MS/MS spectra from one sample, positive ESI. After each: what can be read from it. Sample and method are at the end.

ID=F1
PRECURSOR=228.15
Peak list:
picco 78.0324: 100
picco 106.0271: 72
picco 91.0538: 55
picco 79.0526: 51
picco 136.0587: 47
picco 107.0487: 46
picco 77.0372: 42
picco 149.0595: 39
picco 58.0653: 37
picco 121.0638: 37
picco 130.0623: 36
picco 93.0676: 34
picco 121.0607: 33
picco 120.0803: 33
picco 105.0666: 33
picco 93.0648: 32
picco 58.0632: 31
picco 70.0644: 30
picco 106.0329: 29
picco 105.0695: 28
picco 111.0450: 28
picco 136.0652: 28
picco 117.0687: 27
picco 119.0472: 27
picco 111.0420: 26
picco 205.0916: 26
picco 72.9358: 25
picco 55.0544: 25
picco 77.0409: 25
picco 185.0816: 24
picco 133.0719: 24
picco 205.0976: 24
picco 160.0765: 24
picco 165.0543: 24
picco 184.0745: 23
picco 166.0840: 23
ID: Low-mass fragments fit 58.0653 C3H8N+, 55.0544 C4H7+. Retention time: 10.6 min.

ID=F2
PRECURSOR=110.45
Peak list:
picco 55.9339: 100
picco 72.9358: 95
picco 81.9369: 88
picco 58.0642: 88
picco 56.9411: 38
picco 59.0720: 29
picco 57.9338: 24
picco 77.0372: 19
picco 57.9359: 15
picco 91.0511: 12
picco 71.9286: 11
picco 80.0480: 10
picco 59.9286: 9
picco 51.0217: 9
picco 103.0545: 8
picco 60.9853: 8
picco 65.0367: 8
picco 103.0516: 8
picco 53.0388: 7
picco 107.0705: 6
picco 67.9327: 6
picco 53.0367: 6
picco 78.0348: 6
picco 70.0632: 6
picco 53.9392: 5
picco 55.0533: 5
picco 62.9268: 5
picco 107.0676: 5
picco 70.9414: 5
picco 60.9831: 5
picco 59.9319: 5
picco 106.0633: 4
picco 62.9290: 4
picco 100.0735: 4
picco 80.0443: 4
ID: No confident match or formula. Retention time: 10.6 min.

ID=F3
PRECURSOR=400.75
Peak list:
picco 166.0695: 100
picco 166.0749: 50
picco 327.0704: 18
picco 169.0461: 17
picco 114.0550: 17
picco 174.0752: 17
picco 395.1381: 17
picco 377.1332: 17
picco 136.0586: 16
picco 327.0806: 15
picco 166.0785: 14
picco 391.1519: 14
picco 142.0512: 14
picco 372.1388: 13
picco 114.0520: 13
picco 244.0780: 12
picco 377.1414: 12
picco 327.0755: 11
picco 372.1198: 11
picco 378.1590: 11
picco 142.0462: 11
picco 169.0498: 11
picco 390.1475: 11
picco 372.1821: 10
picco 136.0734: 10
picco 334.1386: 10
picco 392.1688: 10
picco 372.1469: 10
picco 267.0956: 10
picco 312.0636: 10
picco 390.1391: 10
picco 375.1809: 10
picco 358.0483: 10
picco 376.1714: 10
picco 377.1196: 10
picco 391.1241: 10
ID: Low-mass fragments fit 169.0498 C8H9O4+, 114.0550 C5H8NO2+. Retention time: 10.6 min.

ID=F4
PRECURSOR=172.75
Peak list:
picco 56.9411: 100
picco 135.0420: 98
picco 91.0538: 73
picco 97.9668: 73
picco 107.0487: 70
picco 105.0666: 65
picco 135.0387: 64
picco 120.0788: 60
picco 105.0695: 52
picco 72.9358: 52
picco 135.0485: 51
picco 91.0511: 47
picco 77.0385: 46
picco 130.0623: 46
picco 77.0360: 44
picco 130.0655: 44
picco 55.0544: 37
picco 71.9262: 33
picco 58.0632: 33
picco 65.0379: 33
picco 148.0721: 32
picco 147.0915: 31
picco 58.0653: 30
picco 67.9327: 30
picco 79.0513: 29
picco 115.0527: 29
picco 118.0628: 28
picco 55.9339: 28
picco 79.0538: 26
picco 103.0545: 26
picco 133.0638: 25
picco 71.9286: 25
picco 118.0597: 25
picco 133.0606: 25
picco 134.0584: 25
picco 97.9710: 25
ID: Unassigned. Retention time: 10.6 min.

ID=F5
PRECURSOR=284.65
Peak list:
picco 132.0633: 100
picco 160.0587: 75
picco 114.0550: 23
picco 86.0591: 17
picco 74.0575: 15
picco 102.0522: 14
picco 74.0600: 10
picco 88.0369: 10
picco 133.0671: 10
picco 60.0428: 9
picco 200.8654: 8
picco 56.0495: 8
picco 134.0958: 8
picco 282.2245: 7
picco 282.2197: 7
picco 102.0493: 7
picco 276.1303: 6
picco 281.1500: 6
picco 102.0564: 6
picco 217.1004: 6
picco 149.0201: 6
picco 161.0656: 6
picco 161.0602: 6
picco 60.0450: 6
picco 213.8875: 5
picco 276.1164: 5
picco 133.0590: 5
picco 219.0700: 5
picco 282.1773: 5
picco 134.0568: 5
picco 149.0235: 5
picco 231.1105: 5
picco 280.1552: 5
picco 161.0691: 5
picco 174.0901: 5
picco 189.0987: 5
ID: Low-mass fragments fit 74.0600 C3H8NO+, 56.0495 C3H6N+. Retention time: 10.6 min.

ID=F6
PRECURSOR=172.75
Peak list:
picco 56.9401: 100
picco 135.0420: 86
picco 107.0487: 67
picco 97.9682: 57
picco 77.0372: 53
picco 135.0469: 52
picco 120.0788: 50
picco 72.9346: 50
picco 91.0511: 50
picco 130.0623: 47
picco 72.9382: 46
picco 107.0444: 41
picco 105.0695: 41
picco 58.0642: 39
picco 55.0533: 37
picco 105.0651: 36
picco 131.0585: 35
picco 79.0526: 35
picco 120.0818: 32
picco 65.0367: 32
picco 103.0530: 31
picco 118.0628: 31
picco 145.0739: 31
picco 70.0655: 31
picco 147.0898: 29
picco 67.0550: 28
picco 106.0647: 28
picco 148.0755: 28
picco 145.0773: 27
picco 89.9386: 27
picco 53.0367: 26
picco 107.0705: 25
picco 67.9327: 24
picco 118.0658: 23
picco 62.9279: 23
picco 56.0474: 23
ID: Not annotated. Retention time: 10.6 min.

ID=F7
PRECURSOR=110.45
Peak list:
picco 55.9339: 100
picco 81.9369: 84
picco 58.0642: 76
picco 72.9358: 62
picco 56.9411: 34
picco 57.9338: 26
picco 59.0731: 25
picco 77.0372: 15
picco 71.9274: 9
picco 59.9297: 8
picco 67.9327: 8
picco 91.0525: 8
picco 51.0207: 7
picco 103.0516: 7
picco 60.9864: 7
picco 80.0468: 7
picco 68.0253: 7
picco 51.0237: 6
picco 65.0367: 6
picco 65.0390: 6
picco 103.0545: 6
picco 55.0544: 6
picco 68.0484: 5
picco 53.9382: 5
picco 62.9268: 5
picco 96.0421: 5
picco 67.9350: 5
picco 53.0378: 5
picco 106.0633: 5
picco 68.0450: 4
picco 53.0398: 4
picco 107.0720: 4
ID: No annotation. Retention time: 10.6 min.

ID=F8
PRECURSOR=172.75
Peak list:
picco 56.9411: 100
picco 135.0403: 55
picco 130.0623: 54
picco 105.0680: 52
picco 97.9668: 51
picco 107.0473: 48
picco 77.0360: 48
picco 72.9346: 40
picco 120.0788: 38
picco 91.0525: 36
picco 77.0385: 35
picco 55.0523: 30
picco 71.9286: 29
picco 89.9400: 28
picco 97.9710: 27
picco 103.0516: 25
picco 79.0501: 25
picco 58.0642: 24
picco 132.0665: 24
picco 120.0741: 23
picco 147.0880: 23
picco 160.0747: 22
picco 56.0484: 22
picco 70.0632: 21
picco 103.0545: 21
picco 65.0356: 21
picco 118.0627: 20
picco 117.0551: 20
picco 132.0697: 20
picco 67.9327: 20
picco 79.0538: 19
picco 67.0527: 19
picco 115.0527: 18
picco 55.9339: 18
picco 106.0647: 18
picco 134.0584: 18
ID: Unknown. Retention time: 10.6 min.

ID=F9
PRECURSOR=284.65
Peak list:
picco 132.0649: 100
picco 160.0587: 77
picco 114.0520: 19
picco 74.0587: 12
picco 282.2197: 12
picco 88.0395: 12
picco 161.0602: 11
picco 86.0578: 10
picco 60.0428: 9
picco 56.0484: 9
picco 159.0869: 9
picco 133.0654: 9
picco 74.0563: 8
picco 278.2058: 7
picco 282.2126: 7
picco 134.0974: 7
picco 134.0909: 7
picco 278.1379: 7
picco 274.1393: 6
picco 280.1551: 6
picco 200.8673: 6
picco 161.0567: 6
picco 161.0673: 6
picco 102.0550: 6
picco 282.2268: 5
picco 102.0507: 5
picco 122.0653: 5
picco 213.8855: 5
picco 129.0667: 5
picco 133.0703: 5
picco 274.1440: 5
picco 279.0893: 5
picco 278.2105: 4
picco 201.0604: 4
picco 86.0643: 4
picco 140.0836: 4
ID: No annotation. Retention time: 10.6 min.

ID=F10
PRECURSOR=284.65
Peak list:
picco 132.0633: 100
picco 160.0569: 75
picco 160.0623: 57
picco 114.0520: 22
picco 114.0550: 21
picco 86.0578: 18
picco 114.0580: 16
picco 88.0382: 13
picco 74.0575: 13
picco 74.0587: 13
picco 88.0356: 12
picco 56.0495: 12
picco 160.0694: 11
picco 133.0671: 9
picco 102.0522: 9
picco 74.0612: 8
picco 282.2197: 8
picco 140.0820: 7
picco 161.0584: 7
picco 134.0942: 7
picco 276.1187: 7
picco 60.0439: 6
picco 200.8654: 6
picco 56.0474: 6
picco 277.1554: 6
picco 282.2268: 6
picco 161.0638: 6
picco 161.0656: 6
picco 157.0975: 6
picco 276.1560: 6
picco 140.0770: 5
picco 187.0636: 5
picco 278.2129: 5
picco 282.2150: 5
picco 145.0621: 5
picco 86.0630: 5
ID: Low-mass fragments fit 56.0495 C3H6N+. Retention time: 10.6 min.

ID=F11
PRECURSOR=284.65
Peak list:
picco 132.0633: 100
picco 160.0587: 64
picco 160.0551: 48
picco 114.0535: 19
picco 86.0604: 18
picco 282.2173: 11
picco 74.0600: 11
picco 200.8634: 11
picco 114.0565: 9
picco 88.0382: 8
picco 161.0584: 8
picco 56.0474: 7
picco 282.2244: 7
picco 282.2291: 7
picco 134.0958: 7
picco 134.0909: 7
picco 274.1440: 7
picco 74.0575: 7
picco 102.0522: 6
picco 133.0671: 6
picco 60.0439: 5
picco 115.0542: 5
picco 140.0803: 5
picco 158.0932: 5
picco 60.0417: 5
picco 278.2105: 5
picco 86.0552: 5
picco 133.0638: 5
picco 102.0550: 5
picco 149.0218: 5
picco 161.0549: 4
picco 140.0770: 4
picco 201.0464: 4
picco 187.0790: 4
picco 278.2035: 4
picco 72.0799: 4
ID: Low-mass fragments fit 74.0600 C3H8NO+. Retention time: 10.6 min.

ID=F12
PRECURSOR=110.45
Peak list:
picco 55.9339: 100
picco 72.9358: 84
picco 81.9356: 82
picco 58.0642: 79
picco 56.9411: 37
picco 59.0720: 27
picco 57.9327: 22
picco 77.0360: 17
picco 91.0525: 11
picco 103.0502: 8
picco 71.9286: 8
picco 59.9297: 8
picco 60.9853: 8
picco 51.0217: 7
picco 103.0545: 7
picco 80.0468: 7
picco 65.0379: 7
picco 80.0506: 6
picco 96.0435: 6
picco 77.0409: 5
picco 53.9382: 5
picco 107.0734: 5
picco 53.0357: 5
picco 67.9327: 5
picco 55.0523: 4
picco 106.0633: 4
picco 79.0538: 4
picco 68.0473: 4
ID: Unassigned. Retention time: 10.6 min.

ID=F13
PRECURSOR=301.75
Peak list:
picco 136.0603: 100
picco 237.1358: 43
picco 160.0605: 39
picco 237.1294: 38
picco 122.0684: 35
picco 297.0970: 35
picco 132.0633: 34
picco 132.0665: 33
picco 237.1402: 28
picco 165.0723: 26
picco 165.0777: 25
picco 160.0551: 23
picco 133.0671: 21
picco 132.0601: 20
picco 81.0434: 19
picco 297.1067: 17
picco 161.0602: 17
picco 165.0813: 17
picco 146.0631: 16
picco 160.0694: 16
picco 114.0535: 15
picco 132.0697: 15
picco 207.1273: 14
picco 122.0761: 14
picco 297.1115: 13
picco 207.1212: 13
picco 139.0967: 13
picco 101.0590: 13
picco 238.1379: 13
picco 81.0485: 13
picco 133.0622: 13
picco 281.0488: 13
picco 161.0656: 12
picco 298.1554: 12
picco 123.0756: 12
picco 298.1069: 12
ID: Unassigned. Retention time: 10.6 min.

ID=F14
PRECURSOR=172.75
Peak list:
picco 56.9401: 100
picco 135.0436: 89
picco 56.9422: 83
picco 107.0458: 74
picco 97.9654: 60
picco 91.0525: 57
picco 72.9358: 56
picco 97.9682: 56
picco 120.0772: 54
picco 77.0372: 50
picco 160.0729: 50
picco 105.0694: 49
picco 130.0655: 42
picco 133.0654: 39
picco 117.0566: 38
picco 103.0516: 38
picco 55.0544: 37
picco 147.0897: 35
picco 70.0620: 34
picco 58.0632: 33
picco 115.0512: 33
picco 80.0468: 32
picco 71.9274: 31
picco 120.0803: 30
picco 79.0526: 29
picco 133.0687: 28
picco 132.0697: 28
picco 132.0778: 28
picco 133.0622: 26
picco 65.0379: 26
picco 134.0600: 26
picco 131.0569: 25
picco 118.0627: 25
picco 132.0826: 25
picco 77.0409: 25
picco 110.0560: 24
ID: No annotation. Retention time: 10.6 min.

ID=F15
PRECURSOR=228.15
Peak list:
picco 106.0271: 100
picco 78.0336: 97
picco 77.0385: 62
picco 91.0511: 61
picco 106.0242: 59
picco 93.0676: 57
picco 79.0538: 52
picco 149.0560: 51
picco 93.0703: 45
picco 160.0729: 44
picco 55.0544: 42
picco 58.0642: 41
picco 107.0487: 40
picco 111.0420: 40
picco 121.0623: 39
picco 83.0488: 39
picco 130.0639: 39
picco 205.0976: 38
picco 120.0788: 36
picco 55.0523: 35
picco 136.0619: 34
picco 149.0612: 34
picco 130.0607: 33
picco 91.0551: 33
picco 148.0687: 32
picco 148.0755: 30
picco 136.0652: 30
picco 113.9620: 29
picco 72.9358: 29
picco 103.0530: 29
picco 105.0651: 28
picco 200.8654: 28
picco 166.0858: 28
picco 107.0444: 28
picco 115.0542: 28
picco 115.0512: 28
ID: Low-mass fragments fit 115.0542 C9H7+, 93.0703 C7H9+, 79.0538 C6H7+, 78.0336 C5H4N+, 77.0385 C6H5+, 55.0544 C4H7+. Retention time: 10.6 min.

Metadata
Study organism: Water
Run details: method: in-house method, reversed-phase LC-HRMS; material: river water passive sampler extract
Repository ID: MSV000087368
